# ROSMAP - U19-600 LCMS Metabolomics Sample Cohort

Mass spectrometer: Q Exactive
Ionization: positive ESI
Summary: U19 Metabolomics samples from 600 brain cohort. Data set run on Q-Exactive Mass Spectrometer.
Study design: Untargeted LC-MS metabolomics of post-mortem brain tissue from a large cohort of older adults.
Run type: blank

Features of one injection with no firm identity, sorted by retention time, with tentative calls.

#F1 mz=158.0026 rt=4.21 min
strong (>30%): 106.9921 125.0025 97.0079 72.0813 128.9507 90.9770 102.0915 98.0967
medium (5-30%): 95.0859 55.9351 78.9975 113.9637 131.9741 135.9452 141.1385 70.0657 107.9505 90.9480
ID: Unassigned.

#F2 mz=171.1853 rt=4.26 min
strong (>30%): 100.1124 [C6H14N+ (loss of C4H9N)] 109.1013 142.1463 67.0548 [C5H7+]
medium (5-30%): 155.1064 72.0813 [C4H10N+ (loss of C6H13N)] 113.1074 [C6H13N2+ (loss of C4H10)] 86.0969 [C5H12N+ (loss of C5H11N)] 171.1854 [precursor] 101.1157
weak (<5%): 128.1434 [C8H18N+ (loss of C2H5N)] 83.0860 [C6H11+ (loss of C4H12N2)] 150.0141 69.0705 [C5H9+] 95.0859 148.9769 119.0855 89.0713
ID: Ion C10H23N2+, likely [M+H]+ of C10H22N2; structure open. Confidence 0.85.

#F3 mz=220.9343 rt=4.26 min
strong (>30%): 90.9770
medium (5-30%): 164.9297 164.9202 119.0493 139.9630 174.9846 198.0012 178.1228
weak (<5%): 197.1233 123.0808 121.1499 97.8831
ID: Reads as inorganic or metal-containing ion. Confidence 0.80.

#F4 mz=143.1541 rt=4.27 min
strong (>30%): 100.1123 [C6H14N+ (loss of C2H5N)] 114.1153 84.9601 121.9662 79.0184 72.0814 [C4H10N+ (loss of C4H9N)]
medium (5-30%): 120.0236 88.0236 103.9559 143.1541 [precursor] 70.0132 122.0192 85.0764 [C4H9N2+ (loss of C4H10)] 102.9705 98.0967 [C6H12N+ (loss of C2H7N)] 62.9297 58.0658 [C3H8N+ (loss of C5H11N)] 56.9655
ID: Ion C8H19N2+, likely [M+H]+ of C8H18N2; structure open. Confidence 0.73.

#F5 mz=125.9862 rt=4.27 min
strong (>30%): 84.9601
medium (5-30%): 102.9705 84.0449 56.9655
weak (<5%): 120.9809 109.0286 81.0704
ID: Likely calcium adduct ion: CaC3H4NO2+. Confidence 0.65.

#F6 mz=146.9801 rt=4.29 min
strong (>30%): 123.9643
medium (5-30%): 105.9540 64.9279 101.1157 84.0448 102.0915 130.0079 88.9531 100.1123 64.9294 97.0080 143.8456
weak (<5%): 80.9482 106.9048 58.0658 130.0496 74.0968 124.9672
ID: Reads as inorganic or metal-containing ion. Confidence 0.80.

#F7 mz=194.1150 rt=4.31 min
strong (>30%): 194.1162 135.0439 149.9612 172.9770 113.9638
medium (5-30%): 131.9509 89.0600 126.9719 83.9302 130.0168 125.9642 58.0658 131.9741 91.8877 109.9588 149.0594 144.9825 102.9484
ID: Reads as inorganic or metal-containing ion. This scan alone may not settle the call. Confidence 0.78.

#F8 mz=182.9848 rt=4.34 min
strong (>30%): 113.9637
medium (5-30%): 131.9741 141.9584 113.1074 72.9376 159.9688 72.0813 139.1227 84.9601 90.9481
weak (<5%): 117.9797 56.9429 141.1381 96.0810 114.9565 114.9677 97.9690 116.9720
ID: Reads as inorganic or metal-containing ion. Confidence 0.80.

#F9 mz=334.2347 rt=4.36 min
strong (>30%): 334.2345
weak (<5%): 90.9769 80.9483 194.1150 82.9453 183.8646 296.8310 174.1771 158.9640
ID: Tentative composition C18H33NNaO3+. This scan alone may not settle the call.

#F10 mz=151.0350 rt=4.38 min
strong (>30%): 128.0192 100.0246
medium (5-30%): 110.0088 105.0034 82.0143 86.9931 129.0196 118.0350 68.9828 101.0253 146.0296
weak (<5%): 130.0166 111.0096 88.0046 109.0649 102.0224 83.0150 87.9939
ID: Likely magnesium adduct ion: MgC5H7N2O2+. Confidence 0.79.

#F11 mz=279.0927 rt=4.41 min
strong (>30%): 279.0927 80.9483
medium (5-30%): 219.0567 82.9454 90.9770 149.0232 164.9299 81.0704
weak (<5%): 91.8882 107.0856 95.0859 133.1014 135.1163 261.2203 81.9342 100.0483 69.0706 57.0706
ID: Tentative composition C18H16OP+.

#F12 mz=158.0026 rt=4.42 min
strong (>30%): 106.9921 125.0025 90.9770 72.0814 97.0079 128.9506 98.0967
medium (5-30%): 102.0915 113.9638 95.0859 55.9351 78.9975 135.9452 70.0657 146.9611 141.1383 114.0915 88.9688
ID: Unassigned.

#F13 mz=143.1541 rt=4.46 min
strong (>30%): 100.1123 [C6H14N+ (loss of C2H5N)] 114.1152 121.9661 72.0813 [C4H10N+ (loss of C4H9N)] 84.9601 79.0184
medium (5-30%): 120.0236 103.9558 70.0132 88.0235 143.1541 [precursor] 122.0192 98.0966 [C6H12N+ (loss of C2H7N)] 58.0659 [C3H8N+ (loss of C5H11N)] 102.9704 62.9297 85.0764 [C4H9N2+ (loss of C4H10)] 101.1157
ID: Ion C8H19N2+, likely [M+H]+ of C8H18N2; structure open. Confidence 0.81.

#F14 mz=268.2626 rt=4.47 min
strong (>30%): 268.2628 [precursor] 69.0705 [C5H9+] 226.2526 [C15H32N+ (loss of C2H2O)]
medium (5-30%): 80.9483 83.0860 [C6H11+] 97.1016 [C7H13+] 57.0706 [C4H9+] 60.0451 [C2H6NO+] 55.0549 [C4H7+] 71.0861 [C5H11+] 67.0548 [C5H7+] 90.9770 161.1239 111.1166 [C8H15+] 93.0071 79.8895 58.0658 [C3H8N+]
ID: Tentative composition C17H34NO+. Confidence 0.80.
Chance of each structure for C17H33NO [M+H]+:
  N-[(E)-pentadec-2-enyl]acetamide, CCCCCCCCCCCCC=CCNC(C)=O, p=20%
  not listed, p=80%

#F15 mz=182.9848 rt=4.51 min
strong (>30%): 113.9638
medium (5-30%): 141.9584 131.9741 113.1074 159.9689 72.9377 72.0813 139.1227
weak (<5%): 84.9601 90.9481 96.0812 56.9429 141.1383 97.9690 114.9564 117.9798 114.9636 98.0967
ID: Reads as inorganic or metal-containing ion. Confidence 0.80.

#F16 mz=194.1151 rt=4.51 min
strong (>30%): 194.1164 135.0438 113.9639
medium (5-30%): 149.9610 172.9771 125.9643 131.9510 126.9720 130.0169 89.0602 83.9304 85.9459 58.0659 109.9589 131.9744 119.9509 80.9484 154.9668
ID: Reads as inorganic or metal-containing ion. This scan alone may not settle the call. Confidence 0.72.

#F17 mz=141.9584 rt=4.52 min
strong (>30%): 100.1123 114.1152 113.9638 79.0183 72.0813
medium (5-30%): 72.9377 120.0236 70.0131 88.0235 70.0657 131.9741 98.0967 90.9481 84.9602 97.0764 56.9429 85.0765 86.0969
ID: Likely iron adduct ion: FeC3H4NO2+. This scan alone may not settle the call. Confidence 0.95.

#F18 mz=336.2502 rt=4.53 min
strong (>30%): 336.2501 [precursor]
medium (5-30%): 222.1460 [C11H21NNaO2+] 80.9483 236.1617 [C12H23NNaO2+]
weak (<5%): 90.9768 223.1491 140.0677 [C5H11NNaO2+] 116.8775 84.8939 134.8565 173.1318 [C13H17+] 88.9247 74.9847 61.9293
ID: Tentative composition C18H35NNaO3+. This scan alone may not settle the call. Confidence 0.88.
Chance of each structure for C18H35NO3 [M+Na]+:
  N-palmitoylglycine, CCCCCCCCCCCCCCCC(=O)NCC(=O)O, p=15%
  9-(nonanoylamino)nonanoic Acid, CCCCCCCCC(=O)NCCCCCCCCC(=O)O, p=5%
  2-(dodecanoylamino)-4-methylpentanoic acid, CCCCCCCCCCCC(=O)NC(CC(C)C)C(=O)O, p=5%
  not listed, p=75%

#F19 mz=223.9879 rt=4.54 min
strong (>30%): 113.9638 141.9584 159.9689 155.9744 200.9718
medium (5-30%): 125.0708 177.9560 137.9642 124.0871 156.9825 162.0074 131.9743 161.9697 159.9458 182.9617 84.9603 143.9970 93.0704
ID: Reads as inorganic or metal-containing ion. Confidence 0.80.

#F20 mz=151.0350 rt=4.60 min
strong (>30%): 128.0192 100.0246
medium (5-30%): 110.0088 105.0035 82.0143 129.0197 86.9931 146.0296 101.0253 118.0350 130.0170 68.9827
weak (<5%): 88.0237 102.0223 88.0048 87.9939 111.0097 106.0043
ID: Likely magnesium adduct ion: MgC5H7N2O2+. Confidence 0.79.

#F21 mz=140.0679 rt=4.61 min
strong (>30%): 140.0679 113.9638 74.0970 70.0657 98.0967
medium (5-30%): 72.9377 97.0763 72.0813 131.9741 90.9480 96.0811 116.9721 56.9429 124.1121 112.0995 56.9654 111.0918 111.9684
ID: Small ions: 72.0813 C4H10N+, 70.0657 C4H8N+. Possible markers: 70.0657 (proline immonium).

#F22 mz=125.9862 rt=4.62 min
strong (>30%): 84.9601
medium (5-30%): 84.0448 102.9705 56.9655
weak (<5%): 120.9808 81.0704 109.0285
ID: Likely calcium adduct ion: CaC3H4NO2+. Confidence 0.65.

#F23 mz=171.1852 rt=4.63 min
strong (>30%): 100.1123 [C6H14N+ (loss of C4H9N)] 109.1013 67.0549 [C5H7+]
medium (5-30%): 142.1463 155.1064 72.0814 [C4H10N+ (loss of C6H13N)] 101.1156 86.0969 [C5H12N+ (loss of C5H11N)] 89.0713 128.1433 [C8H18N+ (loss of C2H5N)] 113.1075 [C6H13N2+ (loss of C4H10)] 171.1851 [precursor] 83.0860 [C6H11+ (loss of C4H12N2)] 137.0959
weak (<5%): 148.9767 88.9530 150.0139 119.0855
ID: Ion C10H23N2+, likely [M+H]+ of C10H22N2; structure open. Confidence 0.84.

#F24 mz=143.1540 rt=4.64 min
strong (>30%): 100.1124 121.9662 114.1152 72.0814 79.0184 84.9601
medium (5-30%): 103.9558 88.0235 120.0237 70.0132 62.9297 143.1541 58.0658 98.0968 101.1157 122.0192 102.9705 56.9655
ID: Ion C8H19N2+, likely [M+H]+ of C8H18N2; structure open. Some main peaks are unassigned, so the spectrum may be mixed.

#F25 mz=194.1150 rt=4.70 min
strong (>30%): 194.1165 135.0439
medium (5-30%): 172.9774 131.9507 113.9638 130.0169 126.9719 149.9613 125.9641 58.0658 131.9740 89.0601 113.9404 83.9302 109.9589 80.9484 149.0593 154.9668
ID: Reads as inorganic or metal-containing ion. This scan alone may not settle the call. Confidence 0.77.
